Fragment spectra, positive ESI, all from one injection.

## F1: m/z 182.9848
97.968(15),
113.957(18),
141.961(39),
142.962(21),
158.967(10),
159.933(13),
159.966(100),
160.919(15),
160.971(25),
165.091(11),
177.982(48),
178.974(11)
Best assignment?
Likely inorganic or metal-containing ion. Retention 7.3 min.

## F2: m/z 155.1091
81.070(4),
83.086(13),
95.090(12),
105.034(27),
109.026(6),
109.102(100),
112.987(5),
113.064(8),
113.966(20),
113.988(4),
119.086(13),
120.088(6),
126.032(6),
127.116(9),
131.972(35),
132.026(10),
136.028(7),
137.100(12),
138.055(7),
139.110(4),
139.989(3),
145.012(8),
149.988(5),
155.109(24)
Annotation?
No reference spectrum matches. No formula scored well. Losses from the precursor: H2O to 137.100. Low-mass fragments fit 109.102 C8H13+, 83.086 C6H11+. Retention 3.7 min.

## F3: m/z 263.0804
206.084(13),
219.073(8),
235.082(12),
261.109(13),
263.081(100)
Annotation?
Best ion formula, uncertain: C16H11N2O2+. Retention 9.1 min.

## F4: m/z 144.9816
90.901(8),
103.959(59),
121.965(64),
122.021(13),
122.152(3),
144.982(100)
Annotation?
Likely inorganic or metal-containing ion. This scan alone may not settle the call. Retention 6.4 min.

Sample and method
Mass spectrometer: maXis
Method: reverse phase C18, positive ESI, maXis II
Run type: blank
Data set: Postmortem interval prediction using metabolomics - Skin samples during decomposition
